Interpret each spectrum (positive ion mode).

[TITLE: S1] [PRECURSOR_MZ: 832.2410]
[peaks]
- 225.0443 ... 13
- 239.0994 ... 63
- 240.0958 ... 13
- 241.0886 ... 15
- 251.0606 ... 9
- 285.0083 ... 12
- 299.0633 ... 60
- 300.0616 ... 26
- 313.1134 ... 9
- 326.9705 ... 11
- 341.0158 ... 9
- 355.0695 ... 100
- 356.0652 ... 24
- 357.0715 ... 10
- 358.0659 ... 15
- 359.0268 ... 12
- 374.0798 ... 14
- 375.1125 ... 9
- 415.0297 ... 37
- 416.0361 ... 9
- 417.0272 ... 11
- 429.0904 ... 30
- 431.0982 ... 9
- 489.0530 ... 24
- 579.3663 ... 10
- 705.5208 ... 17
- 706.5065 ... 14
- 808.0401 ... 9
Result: Likely siloxane background ion. This scan alone may not settle the call. Estimated probability 0.93. It comes off at 11.5 min.

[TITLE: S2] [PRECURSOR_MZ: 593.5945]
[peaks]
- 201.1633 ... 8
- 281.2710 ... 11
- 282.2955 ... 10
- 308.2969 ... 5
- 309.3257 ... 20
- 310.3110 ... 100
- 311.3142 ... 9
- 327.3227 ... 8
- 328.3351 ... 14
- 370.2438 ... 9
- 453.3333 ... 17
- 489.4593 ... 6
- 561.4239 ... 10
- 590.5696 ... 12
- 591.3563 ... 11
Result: [M+H]+ of C38H76N2O2; a weak lead is CCCCCCCCCCCCCCCCCC(=O)NCCNC(=O)CCCCCCCCCCCCCCCCC or something close to it. This scan alone may not settle the call. Estimated probability 0.51. It comes off at 11.5 min.
Fragment ions: 201.1633: C15H21+; 309.3257: C20H41N2+; 310.3110: C20H40NO+
Possible structures for C38H76N2O2 [M+H]+ (probability): CCCCCCCCCCCCCCCCCC(=O)NCCNC(=O)CCCCCCCCCCCCCCCCC 51%; CC(C)CCCCCCCCCCCCCCC(=O)NCCNC(=O)CCCCCCCCCCCCCCC(C)C 6%; none of these 43%

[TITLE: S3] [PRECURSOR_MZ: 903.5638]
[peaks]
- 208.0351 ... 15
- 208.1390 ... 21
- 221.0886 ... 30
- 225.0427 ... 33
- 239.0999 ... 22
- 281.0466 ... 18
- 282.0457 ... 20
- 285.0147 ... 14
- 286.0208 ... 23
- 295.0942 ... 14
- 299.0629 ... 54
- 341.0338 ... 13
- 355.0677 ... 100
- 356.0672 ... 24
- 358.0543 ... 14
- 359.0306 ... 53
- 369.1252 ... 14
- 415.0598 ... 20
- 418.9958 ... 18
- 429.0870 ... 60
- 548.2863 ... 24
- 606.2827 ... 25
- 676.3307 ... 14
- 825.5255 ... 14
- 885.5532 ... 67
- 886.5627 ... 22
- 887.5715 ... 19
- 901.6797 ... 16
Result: Composition C55H75N4O7+; not identified further. This scan alone may not settle the call. Estimated probability 0.94. It comes off at 11.8 min.
Fragment ions: 208.0351: C8H6N3O4+; 221.0886: C6H13N4O5+; 225.0427: C13H7NO3+•; 295.0942: C16H13N3O3+•; 299.0629: C10H11N4O7+; 355.0677: C16H11N4O6+; 358.0543: C15H10N4O7+•; 548.2863: C32H40N2O6+•; 606.2827: C38H40NO6+; 825.5255: C50H71N3O7+•; 885.5532: C55H73N4O6+ (loss of H2O); 886.5627: C55H74N4O6+•

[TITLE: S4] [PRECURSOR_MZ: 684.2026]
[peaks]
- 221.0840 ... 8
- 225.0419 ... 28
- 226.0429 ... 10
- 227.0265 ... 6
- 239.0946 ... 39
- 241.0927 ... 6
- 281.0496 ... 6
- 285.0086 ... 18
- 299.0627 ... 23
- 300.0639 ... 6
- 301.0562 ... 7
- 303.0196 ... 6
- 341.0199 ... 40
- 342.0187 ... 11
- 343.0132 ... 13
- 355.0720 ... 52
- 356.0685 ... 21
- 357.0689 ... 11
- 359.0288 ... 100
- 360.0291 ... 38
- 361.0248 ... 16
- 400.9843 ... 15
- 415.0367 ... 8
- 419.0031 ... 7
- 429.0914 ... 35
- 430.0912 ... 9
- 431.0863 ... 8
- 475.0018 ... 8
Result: Likely siloxane background ion. Estimated probability 0.95. It comes off at 11.8 min.

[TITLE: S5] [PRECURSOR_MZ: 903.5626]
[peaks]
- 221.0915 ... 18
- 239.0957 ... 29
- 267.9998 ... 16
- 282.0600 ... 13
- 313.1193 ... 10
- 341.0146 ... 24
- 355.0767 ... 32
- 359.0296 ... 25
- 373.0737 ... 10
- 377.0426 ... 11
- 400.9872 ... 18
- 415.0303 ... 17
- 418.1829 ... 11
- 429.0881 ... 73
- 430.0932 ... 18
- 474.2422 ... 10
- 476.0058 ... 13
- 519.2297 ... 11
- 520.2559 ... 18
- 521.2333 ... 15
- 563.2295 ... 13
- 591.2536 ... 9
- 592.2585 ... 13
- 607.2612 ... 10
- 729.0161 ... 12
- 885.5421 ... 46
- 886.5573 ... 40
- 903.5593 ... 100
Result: Composition C55H75N4O7+; not identified further. This scan alone may not settle the call. Estimated probability 0.97. It comes off at 11.8 min.
Fragment ions: 221.0915: C11H13N2O3+; 282.0600: C12H12NO7+; 313.1193: C17H17N2O4+; 418.1829: C20H26N4O6+•; 474.2422: C33H32NO2+; 519.2297: C33H31N2O4+; 520.2559: C30H36N2O6+•; 521.2333: C34H33O5+; 563.2295: C33H31N4O5+; 592.2585: C36H36N2O6+•; 886.5573: C55H74N4O6+•; 903.5593: precursor

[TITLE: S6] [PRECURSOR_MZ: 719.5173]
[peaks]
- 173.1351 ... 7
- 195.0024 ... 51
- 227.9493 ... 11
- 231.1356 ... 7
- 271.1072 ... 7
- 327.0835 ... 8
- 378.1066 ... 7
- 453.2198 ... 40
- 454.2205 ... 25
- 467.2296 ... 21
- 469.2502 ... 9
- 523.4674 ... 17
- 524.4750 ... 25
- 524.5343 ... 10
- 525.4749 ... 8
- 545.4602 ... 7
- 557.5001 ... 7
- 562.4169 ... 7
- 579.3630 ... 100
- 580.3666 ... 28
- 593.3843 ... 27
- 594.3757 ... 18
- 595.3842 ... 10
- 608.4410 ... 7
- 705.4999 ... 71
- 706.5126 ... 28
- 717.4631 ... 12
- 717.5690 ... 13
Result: Ion formula probably C39H76O9P+. This scan alone may not settle the call. It comes off at 11.7 min.

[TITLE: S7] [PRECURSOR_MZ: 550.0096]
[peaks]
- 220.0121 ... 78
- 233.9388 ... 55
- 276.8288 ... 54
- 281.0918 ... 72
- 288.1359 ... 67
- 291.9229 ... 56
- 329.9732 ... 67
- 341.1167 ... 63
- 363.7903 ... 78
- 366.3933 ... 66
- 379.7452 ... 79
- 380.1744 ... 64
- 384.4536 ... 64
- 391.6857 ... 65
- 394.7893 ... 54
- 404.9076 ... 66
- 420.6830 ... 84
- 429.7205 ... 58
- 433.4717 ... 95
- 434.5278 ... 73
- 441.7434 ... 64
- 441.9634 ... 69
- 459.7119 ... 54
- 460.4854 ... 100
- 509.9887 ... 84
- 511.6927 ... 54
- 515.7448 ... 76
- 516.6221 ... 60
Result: Likely inorganic or metal-containing ion. Estimated probability 0.65. It comes off at 12.3 min.

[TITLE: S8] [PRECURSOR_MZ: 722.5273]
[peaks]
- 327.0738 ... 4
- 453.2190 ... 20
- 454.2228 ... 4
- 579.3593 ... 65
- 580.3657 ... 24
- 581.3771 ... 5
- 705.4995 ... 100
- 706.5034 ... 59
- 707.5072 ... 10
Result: Neutral losses: NH3 to 705.4995. Tentative formulas, best first: C47H68N3O3+ (70% of fragment height). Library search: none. It comes off at 11.2 min.

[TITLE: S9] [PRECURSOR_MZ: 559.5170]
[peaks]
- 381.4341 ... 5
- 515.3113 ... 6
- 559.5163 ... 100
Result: Composition C34H68N2NaO2+; not identified further. This ion alone may not settle the call. It comes off at 11.4 min.

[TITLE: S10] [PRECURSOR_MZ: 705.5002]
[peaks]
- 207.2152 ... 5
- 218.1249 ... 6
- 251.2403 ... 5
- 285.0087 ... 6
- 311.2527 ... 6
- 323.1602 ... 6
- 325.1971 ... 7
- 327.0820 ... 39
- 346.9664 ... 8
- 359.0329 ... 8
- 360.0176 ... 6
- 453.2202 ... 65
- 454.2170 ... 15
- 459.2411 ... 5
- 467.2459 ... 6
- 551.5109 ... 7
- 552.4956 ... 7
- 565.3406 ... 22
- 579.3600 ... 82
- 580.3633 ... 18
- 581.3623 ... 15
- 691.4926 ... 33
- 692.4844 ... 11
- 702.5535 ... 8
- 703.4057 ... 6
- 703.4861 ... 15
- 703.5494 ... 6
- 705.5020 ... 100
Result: Ion formula probably C45H70O4P+. This scan alone may not settle the call. It comes off at 11.1 min.

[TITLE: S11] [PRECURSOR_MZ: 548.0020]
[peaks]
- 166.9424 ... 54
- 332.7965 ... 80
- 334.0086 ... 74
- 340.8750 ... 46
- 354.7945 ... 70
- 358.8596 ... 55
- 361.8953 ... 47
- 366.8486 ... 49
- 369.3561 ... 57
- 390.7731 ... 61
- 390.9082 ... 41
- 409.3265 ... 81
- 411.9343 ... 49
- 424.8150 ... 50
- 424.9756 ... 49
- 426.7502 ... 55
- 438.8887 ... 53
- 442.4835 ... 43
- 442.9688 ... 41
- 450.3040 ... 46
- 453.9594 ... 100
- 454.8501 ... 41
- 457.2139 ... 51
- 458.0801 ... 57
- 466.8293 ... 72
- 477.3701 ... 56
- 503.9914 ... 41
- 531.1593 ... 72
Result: Likely inorganic or metal-containing ion. Estimated probability 0.65. It comes off at 12.5 min.

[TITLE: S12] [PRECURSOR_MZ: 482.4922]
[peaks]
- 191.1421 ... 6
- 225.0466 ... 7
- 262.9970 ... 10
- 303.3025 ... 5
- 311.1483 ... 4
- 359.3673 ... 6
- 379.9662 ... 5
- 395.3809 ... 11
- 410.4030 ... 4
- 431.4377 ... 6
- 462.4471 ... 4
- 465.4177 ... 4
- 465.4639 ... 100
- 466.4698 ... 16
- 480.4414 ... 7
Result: C31H64NO2+; most likely C31H60O2 as [M+NH4]+. No structure assigned. This scan alone may not settle the call. Estimated probability 0.89. It comes off at 11.2 min.
Fragment ions: 465.4639: C31H61O2+ (loss of NH3)

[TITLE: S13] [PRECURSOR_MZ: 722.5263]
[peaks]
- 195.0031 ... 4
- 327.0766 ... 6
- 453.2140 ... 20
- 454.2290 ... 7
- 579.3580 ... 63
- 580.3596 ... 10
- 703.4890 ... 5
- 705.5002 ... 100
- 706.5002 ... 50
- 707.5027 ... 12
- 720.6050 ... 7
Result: Ion formula probably C45H73NO4P+. This ion alone may not settle the call. Estimated probability 0.66. It comes off at 11.1 min.
Fragment ions: 327.0766: C18H16O4P+; 579.3580: C36H52O4P+; 705.5002: C45H70O4P+ (loss of NH3)

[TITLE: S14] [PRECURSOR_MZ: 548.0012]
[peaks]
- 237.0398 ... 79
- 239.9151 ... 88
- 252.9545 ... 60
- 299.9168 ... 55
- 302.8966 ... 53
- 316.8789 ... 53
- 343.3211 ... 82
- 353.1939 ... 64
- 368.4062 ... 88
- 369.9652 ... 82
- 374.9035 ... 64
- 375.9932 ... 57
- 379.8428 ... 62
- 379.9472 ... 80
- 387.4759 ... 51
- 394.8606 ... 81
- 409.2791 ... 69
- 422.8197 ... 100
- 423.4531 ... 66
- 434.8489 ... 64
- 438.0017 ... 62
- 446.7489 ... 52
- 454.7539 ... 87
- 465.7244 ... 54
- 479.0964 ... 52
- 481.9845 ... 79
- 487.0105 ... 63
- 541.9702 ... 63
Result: Likely inorganic or metal-containing ion. Estimated probability 0.65. It comes off at 12.4 min.

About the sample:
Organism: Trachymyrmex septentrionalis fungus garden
Instrument: maXis
Extract: dichloromethane/methanol
Method: C18 reversed phase, ESI, maXis Q-TOF
Material: fungus garden
Title: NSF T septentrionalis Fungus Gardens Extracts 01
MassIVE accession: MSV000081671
